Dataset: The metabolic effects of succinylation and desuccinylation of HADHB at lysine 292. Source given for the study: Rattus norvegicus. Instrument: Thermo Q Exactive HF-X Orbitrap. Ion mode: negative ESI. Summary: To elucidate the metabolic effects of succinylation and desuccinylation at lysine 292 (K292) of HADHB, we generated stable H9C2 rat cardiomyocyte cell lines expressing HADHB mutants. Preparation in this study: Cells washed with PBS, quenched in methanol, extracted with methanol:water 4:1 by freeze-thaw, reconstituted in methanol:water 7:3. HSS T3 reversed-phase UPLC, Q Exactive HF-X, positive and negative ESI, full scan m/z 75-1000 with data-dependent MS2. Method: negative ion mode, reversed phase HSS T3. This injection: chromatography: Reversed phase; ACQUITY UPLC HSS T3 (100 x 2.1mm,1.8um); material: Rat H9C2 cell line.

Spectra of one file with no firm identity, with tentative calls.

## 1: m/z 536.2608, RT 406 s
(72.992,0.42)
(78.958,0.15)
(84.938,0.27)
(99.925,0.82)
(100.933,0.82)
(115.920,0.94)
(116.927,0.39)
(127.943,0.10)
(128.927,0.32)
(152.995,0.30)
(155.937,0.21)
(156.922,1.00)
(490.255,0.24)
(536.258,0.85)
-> Tentative composition C22H42F3NO8P-. Another ion of the same compound would help confirm this. Some main peaks are unassigned, so the spectrum may be mixed.

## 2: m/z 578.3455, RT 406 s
(59.013,0.17) C2H3O2-
(78.958,0.19) O3P-
(152.995,0.07) C3H6O5P-
(168.043,0.04)
(224.070,0.10) C14H10NO2-
(242.079,0.03)
(279.232,1.00) C18H31O2-
(280.236,0.12)
(283.262,0.03)
(303.232,0.03)
(504.312,0.04)
-> Probably LPC 18:2, C26H50NO7P, as [M+CH3COO]-.

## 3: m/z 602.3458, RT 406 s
(59.013,0.34) C2H3O2-
(61.987,0.13)
(78.958,1.00) O3P-
(96.968,0.14) H2O4P-
(128.035,0.12) C5H6NO3-
(143.045,0.16)
(152.994,0.31)
(168.042,0.07)
(224.070,0.20) C14H10NO2-
(226.997,0.06)
(242.080,0.05) C14H12NO3-
(259.240,0.08) C19H31-
(303.232,0.92) C20H31O2-
(304.237,0.13)
-> Tentative composition C28H54NNaO9P-. Another ion of the same compound would help confirm this.

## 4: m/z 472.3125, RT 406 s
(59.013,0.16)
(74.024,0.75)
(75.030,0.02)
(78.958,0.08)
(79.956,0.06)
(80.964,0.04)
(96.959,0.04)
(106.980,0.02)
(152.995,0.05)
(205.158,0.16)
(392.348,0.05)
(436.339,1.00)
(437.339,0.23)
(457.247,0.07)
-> Small ions: 74.024 C2H4NO2-, 59.013 C2H3O2-.

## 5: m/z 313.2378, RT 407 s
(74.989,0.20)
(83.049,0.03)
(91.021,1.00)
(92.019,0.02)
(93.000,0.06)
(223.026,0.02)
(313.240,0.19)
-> Ion formula C18H33O4-; adduct and structure open. This scan alone may not settle the call. Some main peaks are unassigned, so the spectrum may be mixed.

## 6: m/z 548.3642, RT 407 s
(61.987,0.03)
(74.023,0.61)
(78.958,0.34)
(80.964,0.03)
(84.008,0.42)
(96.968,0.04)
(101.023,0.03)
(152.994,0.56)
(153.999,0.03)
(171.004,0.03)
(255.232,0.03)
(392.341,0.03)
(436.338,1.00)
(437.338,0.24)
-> Tentative composition C28H56NO5P2-.

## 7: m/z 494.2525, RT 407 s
(59.013,0.03)
(74.024,0.02)
(78.958,0.40) O3P-
(96.968,0.04)
(140.011,0.03)
(152.995,1.00) C3H6O5P-
(171.004,0.03)
(196.038,0.02)
(267.231,0.02)
(268.237,0.03)
(297.278,0.05) C19H37O2-
(407.217,0.03)
-> Probably LPS 16:1, C22H42NO9P, as [M-H]-.

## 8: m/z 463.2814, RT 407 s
(59.013,0.05) C2H3O2-
(78.958,1.00) O3P-
(122.000,0.04)
(125.000,0.03)
(140.011,0.43) C6H4O4-•
(152.995,0.11) C3H6O5P-
(181.027,0.06)
(196.038,0.50)
(256.237,0.04)
(267.231,0.18) C17H31O2-
(267.268,0.36) C18H35O-
(281.247,0.57) C18H33O2-
(282.252,0.06)
(403.260,0.06) C21H40O5P-
-> Probably LPA 20:1, C23H45O7P, as [M-H]-.

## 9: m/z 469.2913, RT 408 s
(59.013,0.04) C2H3O2-
(78.958,1.00) O3P-
(96.959,0.02)
(96.968,0.09) H2O4P-
(100.933,0.02)
(115.920,0.06)
(152.995,0.44) C3H6O5P-
(171.004,0.06) C3H8O6P-
(377.249,0.24)
(378.249,0.02)
(395.252,0.06) C19H40O6P-
-> Probably LPG O-16:0, C22H47O8P, as [M-H]-.

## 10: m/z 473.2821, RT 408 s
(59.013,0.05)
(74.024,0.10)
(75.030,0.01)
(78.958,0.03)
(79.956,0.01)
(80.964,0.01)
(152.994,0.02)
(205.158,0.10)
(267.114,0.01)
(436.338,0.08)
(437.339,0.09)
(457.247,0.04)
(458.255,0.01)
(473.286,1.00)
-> Small ions: 74.024 C2H4NO2-, 59.013 C2H3O2-.

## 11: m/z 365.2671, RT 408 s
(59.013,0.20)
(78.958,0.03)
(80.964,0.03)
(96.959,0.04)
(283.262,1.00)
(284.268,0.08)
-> Small ions: 59.013 C2H3O2-. Formula candidates: C20H36F3O2- (score 0.13, explains 61%).

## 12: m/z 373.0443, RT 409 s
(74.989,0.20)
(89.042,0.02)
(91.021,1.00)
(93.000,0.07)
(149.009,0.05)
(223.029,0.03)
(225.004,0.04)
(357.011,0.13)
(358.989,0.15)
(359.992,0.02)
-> Formula candidates: C12H13N4O8S- (score 0.12, explains 76%).

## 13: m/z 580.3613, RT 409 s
(59.013,0.14) C2H3O2-
(78.958,0.09) O3P-
(152.995,0.04) C3H6O5P-
(224.066,0.02)
(242.080,0.03)
(281.246,1.00) C18H33O2-
(282.252,0.13)
(305.248,0.03)
-> A weak lead: LPC 18:1, C26H52NO7P, [M+CH3COO]-.

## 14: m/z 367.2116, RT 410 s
(59.013,1.00) C2H3O2-
(78.958,0.03)
(96.959,0.02)
(219.099,0.03)
(283.262,0.04)
(284.268,0.19)
(285.268,0.04)
-> C20H31O6-; most likely C18H28O4 as [M+CH3COO]-. No structure assigned. Another ion of the same compound would help confirm this.

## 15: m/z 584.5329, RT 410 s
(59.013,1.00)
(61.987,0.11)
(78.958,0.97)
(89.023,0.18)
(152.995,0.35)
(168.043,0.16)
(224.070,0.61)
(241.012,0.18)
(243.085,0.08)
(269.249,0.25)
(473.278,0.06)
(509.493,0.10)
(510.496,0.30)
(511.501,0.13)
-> Small ions: 89.023 C3H5O3-, 59.013 C2H3O2-.
